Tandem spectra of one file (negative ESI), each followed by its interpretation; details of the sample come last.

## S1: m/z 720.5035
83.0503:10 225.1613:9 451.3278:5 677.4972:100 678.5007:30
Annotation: Precursor loses HNCO to 677.4972. By mass alone: 83.0503 C5H7O-. Collision energy 27.5.

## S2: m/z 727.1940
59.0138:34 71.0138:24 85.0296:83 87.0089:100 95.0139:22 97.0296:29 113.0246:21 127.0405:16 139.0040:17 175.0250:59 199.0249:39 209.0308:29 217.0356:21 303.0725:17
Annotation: Likely formula C28H40O22 ([M-H]-, ion C28H39O22-). (p = 0.75). Collision energy 27.5.
Assigned peaks: 59.0138: C2H3O2-; 71.0138: C3H3O2-; 85.0296: C4H5O2-; 87.0089: C3H3O3-; 95.0139: C5H3O2-; 97.0296: C5H5O2-; 113.0246: C5H5O3-; 127.0405: C6H7O3-; 175.0250: C6H7O6-; 199.0249: C8H7O6-; 209.0308: C6H9O8-; 217.0356: C8H9O7-; 303.0725: C12H15O9-

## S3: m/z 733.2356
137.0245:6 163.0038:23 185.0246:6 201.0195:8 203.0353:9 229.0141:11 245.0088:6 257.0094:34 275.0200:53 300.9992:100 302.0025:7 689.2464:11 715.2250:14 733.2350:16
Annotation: Ion formula probably C35H41O17-. (p = 0.59). Collision energy 27.5.
Assigned peaks: 137.0245: C7H5O3-; 203.0353: C11H7O4-; 275.0200: C13H7O7-; 689.2464: C34H41O15- (loss of CO2); 715.2250: C35H39O16- (loss of H2O); 733.2350: precursor

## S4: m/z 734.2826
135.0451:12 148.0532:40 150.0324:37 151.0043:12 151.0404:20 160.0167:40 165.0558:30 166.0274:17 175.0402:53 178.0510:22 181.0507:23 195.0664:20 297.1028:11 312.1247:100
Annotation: Candidate ion formulas, none certain: C39H44NO13- (score 0.68, explains 96%). The first would be C39H45NO13 as [M-H]-. Under C39H44NO13-: main product ions: 312.1247 C18H18NO4-, 195.0664 C10H11O4-, 181.0507 C9H9O4-, 178.0510 C9H8NO3-, 175.0402 C10H7O3-, 165.0558 C9H9O3-, 151.0404 C8H7O3-, 135.0451 C8H7O2-. Collision energy 27.5.

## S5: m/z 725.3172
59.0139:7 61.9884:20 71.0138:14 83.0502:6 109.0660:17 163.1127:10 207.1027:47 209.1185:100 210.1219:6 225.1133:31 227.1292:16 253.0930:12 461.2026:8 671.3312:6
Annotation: By mass alone: 163.1127 C11H15O-, 109.0660 C7H9O-, 83.0502 C5H7O-, 71.0138 C3H3O2-, 59.0139 C2H3O2-. Collision energy 27.5.

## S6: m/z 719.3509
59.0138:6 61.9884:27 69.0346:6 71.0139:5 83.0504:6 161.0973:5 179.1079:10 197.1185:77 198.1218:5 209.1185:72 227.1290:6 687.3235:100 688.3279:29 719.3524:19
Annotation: Ion formula probably C34H55O16-. (p = 0.59). Collision energy 27.5.
Assigned peaks: 59.0138: C2H3O2-; 69.0346: C4H5O-; 71.0139: C3H3O2-; 83.0504: C5H7O-; 161.0973: C11H13O-; 179.1079: C11H15O2-; 197.1185: C11H17O3-; 209.1185: C12H17O3-; 227.1290: C12H19O4-; 687.3235: C33H51O15- (loss of CH4O); 719.3524: precursor

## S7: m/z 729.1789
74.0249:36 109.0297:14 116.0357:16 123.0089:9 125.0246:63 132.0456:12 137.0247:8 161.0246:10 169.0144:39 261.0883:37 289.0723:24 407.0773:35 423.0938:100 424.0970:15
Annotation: By mass alone: 125.0246 C6H5O3-, 116.0357 C4H6NO3-, 109.0297 C6H5O2-, 74.0249 C2H4NO2-. Possible markers: 74.0249 (glycinate). Candidate ion formulas, none certain: C33H33N2O17- (score 0.28, explains 100%). Collision energy 27.5.

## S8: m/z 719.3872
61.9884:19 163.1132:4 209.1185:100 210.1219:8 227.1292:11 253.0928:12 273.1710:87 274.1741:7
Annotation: Candidate ion formulas, none certain: C36H55N4O11- (score 0.24, explains 95%). Collision energy 27.5.

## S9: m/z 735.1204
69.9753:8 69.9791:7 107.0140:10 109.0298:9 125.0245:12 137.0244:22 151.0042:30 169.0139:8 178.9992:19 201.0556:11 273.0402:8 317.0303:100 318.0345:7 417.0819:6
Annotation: Ion formula probably C35H27O18-. (p = 0.70). Collision energy 27.5.
Assigned peaks: 109.0298: C6H5O2-; 125.0245: C6H5O3-; 137.0244: C7H5O3-; 169.0139: C7H5O5-; 201.0556: C12H9O3-; 273.0402: C14H9O6-; 317.0303: C15H9O8-

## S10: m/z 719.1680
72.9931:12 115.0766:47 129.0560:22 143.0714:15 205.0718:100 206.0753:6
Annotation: By mass alone: 143.0714 C7H11O3-, 129.0560 C6H9O3-, 115.0766 C6H11O2-, 72.9931 C2HO3-. Collision energy 27.5.

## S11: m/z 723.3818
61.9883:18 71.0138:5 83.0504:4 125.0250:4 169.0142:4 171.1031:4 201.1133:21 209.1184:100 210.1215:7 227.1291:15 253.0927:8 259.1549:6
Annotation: Ion formula probably C34H59O16-. (p = 0.75). Collision energy 27.5.
Assigned peaks: 71.0138: C3H3O2-; 83.0504: C5H7O-; 125.0250: C6H5O3-; 169.0142: C7H5O5-; 171.1031: C9H15O3-; 201.1133: C10H17O4-; 209.1184: C12H17O3-; 227.1291: C12H19O4-; 253.0927: C9H17O8-; 259.1549: C13H23O5-

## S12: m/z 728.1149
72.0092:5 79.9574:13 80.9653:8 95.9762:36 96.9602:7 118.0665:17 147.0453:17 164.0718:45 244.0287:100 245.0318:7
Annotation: By mass alone: 118.0665 C8H8N-, 72.0092 C2H2NO2-. Collision energy 27.5.

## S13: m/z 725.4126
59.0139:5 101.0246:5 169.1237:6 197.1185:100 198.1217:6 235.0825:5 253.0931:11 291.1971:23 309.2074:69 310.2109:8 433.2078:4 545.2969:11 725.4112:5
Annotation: Ion formula probably C38H61O13-. (p = 0.51). Collision energy 27.5.
Assigned peaks: 59.0139: C2H3O2-; 101.0246: C4H5O3-; 169.1237: C10H17O2-; 197.1185: C11H17O3-; 235.0825: C9H15O7-; 253.0931: C9H17O8-; 291.1971: C18H27O3-; 309.2074: C18H29O4-; 433.2078: C20H33O10-; 545.2969: C27H45O11- (loss of C11H16O2); 725.4112: precursor

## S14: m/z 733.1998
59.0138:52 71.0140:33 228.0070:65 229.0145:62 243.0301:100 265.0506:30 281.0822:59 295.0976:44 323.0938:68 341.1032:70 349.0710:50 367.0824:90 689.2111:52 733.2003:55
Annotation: Ion formula probably C34H37O18-. (p = 0.59). Collision energy 27.5.
Assigned peaks: 59.0138: C2H3O2-; 71.0140: C3H3O2-; 243.0301: C13H7O5-; 265.0506: C16H9O4-; 281.0822: C17H13O4-; 295.0976: C18H15O4-; 323.0938: C19H15O5-; 341.1032: C19H17O6-; 367.0824: C20H15O7-; 689.2111: C33H37O16- (loss of CO2); 733.2003: precursor

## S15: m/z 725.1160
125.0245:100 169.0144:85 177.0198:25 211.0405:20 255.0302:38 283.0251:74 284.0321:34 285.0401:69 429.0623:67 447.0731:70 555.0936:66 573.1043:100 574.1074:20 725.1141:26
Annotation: Ion formula probably C37H25O16-. (p = 0.83). Collision energy 27.5.
Assigned peaks: 125.0245: C6H5O3-; 169.0144: C7H5O5-; 177.0198: C9H5O4-; 211.0405: C13H7O3-; 284.0321: C15H8O6-•; 285.0401: C15H9O6-; 429.0623: C24H13O8-; 447.0731: C24H15O9-; 555.0936: C30H19O11- (loss of C7H6O5); 573.1043: C30H21O12- (loss of C7H4O4); 725.1141: precursor

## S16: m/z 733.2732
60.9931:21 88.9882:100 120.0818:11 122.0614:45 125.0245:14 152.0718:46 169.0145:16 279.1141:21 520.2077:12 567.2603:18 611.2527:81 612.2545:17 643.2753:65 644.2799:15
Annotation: By mass alone: 152.0718 C8H10NO2-, 125.0245 C6H5O3-, 122.0614 C7H8NO-, 120.0818 C8H10N-. Collision energy 27.5.

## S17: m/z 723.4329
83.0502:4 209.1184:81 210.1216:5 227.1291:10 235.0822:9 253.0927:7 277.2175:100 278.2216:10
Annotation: Candidate ion formulas, none certain: C39H63O12- (score 0.89, explains 71%). Under C39H63O12-: fragment formulas: 277.2175 C18H29O2-, 253.0927 C9H17O8-, 235.0822 C9H15O7-, 227.1291 C12H19O4-, 209.1184 C12H17O3-, 83.0502 C5H7O-. Collision energy 27.5.

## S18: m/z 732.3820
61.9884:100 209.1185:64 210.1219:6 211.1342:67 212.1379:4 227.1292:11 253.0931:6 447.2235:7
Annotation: Candidate ion formulas, none certain: C35H58NO15- (score 0.88, explains 92%). Under C35H58NO15-: fragments: 447.2235 C21H35O10-, 253.0931 C9H17O8-, 227.1292 C12H19O4-, 211.1342 C12H19O3-, 209.1185 C12H17O3-. Collision energy 27.5.

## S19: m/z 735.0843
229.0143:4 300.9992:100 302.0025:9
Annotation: Likely formula C34H24O19 ([M-H]-, ion C34H23O19-). Class: Tannins. (p = 0.71). Collision energy 27.5.

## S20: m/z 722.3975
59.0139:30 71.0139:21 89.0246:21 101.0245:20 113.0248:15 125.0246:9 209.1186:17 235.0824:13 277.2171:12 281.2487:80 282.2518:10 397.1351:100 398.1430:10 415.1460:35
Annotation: By mass alone: 125.0246 C6H5O3-, 113.0248 C5H5O3-, 101.0245 C4H5O3-, 89.0246 C3H5O3-, 71.0139 C3H3O2-, 59.0139 C2H3O2-. Possible markers: 89.0246 (lactate). Collision energy 27.5.

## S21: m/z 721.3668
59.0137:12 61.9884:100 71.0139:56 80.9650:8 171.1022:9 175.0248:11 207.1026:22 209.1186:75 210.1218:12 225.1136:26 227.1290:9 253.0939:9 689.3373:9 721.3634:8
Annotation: By mass alone: 71.0139 C3H3O2-, 59.0137 C2H3O2-. Candidate ion formulas, none certain: C35H53N4O12- (score 0.11, explains 89%). Collision energy 27.5.

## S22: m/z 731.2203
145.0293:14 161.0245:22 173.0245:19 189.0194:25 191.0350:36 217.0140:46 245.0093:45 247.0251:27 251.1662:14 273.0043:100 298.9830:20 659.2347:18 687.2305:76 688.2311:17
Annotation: Precursor loses CO2 to 687.2305. Collision energy 27.5.

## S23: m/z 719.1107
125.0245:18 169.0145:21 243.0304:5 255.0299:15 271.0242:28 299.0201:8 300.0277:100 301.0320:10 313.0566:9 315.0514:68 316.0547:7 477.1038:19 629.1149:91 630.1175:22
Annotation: Ion formula probably C31H27O20-. (p = 0.82). Collision energy 27.5.
Assigned peaks: 125.0245: C6H5O3-; 169.0145: C7H5O5-; 243.0304: C13H7O5-; 300.0277: C15H8O7-•; 313.0566: C13H13O9-; 315.0514: C16H11O7-; 477.1038: C22H21O12-; 629.1149: C29H25O16- (loss of C2H2O4)

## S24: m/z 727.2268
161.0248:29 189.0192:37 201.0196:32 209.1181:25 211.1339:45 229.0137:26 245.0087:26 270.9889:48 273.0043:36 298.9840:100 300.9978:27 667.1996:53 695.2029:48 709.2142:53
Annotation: Unassigned. Collision energy 27.5.

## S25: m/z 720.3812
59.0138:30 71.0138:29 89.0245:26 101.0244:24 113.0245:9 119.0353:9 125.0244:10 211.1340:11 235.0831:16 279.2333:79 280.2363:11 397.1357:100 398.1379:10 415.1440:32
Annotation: By mass alone: 125.0244 C6H5O3-, 119.0353 C4H7O4-, 113.0245 C5H5O3-, 101.0244 C4H5O3-, 89.0245 C3H5O3-, 71.0138 C3H3O2-, 59.0138 C2H3O2-. Possible markers: 89.0245 (lactate). Collision energy 27.5.

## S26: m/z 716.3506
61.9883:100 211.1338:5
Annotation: Candidate ion formulas, none certain: C34H54NO15- (score 0.85, explains 100%). Collision energy 27.5.

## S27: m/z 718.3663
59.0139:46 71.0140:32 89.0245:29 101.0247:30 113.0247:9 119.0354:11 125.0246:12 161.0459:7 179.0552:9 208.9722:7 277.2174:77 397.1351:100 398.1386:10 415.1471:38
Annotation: By mass alone: 161.0459 C6H9O5-, 125.0246 C6H5O3-, 119.0354 C4H7O4-, 113.0247 C5H5O3-, 101.0247 C4H5O3-, 89.0245 C3H5O3-, 71.0140 C3H3O2-, 59.0139 C2H3O2-. Possible markers: 89.0245 (lactate). Collision energy 27.5.

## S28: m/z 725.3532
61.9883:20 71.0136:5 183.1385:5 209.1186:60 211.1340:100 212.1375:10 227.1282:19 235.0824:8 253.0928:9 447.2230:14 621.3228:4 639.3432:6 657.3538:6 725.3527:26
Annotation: Ion formula probably C34H58ClO14-. (p = 0.51). Collision energy 27.5.
Assigned peaks: 71.0136: C3H3O2-; 183.1385: C11H19O2-; 209.1186: C12H17O3-; 211.1340: C12H19O3-; 227.1282: C12H19O4-; 235.0824: C9H15O7-; 253.0928: C9H17O8-; 447.2230: C21H35O10-; 725.3527: precursor

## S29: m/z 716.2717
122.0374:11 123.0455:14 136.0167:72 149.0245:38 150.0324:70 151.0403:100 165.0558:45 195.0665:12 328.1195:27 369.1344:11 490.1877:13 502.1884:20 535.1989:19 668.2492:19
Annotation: Candidate ion formulas, none certain: C39H42NO12- (score 0.83, explains 97%). The first would be C39H43NO12 as [M-H]-. Under C39H42NO12-: assigned ions: 668.2492 C38H38NO10-, 535.1989 C30H31O9-, 502.1884 C29H28NO7-, 490.1877 C28H28NO7-, 369.1344 C21H21O6-, 328.1195 C18H18NO5-, 195.0665 C10H11O4-, 165.0558 C9H9O3-, 151.0403 C8H7O3-, 149.0245 C8H5O3-, 123.0455 C7H7O2-. Collision energy 27.5.

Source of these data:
Study organism: Persicaria chinensis
Instrument: Q Exactive
Study: Reference metabolome of Persicaria chinensis, several tissues, redundant spectra removed
